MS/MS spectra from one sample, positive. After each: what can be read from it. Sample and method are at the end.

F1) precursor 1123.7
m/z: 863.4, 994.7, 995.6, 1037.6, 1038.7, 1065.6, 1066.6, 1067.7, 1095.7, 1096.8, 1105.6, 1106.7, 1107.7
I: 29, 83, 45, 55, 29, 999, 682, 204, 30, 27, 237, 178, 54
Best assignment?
Tentative composition C60H92N8NaO11+. The call may need more than this one scan. Estimated probability 0.60. Observed at 0.1 min. Collision energy 35.
Ranked candidates for C60H92N8O11 [M+Na]+: Aureobasidin A, CCC(C)C1NC(=O)C2CCCN2C(=O)C(Cc2ccccc2)N(C)C(=O)C(Cc2ccccc2)NC(=O)C(C(C)C)N(C)C(=O)C(C(C)CC)OC(=O)C(C(C)(C)O)N(C)C(=O)C(CC(C)C)NC(=O)C(C(C)C)N(C)C1=O: 30% | something else: 70%

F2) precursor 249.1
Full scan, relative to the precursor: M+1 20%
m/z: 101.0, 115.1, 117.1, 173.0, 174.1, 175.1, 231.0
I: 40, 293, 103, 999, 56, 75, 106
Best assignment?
Tentative composition C14H17O4+. The call may need more than this one scan. Observed at 6.2 min. Collision energy 35.

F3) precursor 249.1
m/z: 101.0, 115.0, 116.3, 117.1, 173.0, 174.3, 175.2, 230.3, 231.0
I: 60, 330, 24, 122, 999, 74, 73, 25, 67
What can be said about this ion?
Tentative composition C13H17N2O3+. The call may need more than this one scan. Observed at 7.2 min. Collision energy 35.

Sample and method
Species named by the depositors: Lotus japonicus
Mass spectrometer: LTQ-FT (Thermo Fisher Scientific)
Run details: tissue: leaf; ecotype: MG-20; organism: Lotus japonicus
Dataset: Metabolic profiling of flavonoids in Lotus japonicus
